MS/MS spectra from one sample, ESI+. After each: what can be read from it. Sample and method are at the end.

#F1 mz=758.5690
strong (>30%): 184.073 [C5H15NO4P+] 758.569 [C42H81NO8P+ precursor]
medium (5-30%): 185.075
weak (<5%): 124.999
-> A weak lead: PC 34:2, C42H80NO8P, [M+H]+. tR 8.7 min.

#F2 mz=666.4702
strong (>30%): 116.071 [C5H10NO2+] 228.197 341.303 [C21H41O3+] 666.468 [C34H69NO9P+ precursor]
medium (5-30%): 80.947 98.058 [C5H8NO+] 125.098 228.157 229.198 326.173 342.310 400.690 645.730 648.461 [C34H67NO8P+ (loss of H2O)]
-> Ion formula probably C34H69NO9P+. tR 8.4 min.

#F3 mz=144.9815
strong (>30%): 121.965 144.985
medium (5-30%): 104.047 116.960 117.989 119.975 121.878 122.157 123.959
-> C2H7ClO3P+; most likely C2H6ClO3P as [M+H]+. No structure assigned. Much of the strong signal is not assigned to this ion. tR 9.5 min.

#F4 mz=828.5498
strong (>30%): 146.983 [C4H4O4P+] 184.074 [C12H10NO+] 646.495 769.467 828.548 [C46H80NNaO8P+ precursor]
medium (5-30%): 415.258 623.501 645.479 649.509 770.484 [C43H72NaO8P+•] 771.475 [C42H71NNaO8P+•] 822.777 825.552 825.971
-> Ion formula probably C46H80NNaO8P+. Class: Glycerophospholipids. tR 7.9 min.

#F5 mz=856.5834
strong (>30%): 673.515 797.509 [C45H75NaO8P+ (loss of C3H9N)] 856.583 [C48H84NNaO8P+ precursor]
medium (5-30%): 86.097 [C5H12N+] 117.073 146.981 [C2H5NaO4P+] 184.072 216.919 261.134 599.505 [C39H67O4+] 651.533 674.529 797.449 798.508 [C45H76NaO8P+•]
-> Ion formula probably C48H84NNaO8P+. tR 11.4 min.

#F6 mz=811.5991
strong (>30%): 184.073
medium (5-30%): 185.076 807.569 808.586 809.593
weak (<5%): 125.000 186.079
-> A weak lead: PC 38:4, C46H84NO8P, [M+H]+. The selected precursor is its M+1 isotope peak. tR 8.4 min.

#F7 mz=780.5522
strong (>30%): 184.073 780.553 [C42H80NNaO8P+ precursor]
medium (5-30%): 146.980 [C2H5NaO4P+] 185.076 597.487 721.475 [C39H71NaO8P+ (loss of C3H9N)] 722.476
weak (<5%): 86.095 124.999 576.501 598.485
-> Ion formula probably C42H80NNaO8P+. tR 9.0 min.

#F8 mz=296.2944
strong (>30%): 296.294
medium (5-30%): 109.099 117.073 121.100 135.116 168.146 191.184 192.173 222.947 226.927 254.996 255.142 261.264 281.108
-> Ion formula probably C19H38NO+. This scan alone may not settle the call. tR 7.5 min.

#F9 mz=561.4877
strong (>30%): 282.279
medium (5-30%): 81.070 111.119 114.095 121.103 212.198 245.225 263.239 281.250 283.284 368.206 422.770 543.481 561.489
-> Ion formula probably C36H65O4+. Much of the strong signal is not assigned to this ion. tR 7.1 min.

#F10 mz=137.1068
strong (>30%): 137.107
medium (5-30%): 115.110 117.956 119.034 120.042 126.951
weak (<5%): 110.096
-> C8H13N2+; most likely C8H12N2 as [M+H]+. No structure assigned. tR 11.9 min.

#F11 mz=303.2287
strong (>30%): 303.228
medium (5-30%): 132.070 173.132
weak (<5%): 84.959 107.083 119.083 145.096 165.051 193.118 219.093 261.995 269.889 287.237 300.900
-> Ion formula C18H32NaO2+; adduct and structure open. Another ion of the same compound would help confirm this. tR 7.1 min.

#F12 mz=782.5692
strong (>30%): 184.073 [C5H15NO4P+] 782.570 [C44H81NO8P+ precursor]
medium (5-30%): 780.548
weak (<5%): 125.000 146.980 185.075 597.488
-> Ion formula probably C44H81NO8P+. Class: Glycerophospholipids. tR 8.6 min.

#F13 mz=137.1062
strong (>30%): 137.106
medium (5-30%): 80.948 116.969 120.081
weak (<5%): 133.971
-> Ion formula probably C8H13N2+. tR 13.1 min.

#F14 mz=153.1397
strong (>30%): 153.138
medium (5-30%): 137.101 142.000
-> Ion formula probably C9H17N2+. This scan alone may not settle the call. tR 10.1 min.

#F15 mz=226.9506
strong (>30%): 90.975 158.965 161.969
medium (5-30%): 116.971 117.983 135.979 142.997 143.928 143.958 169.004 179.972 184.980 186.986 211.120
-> Reads as inorganic or metal-containing ion. tR 12.5 min.

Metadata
Organism: Mus musculus
Instrument: maXis
Health: autism spectrum disorder model
Project: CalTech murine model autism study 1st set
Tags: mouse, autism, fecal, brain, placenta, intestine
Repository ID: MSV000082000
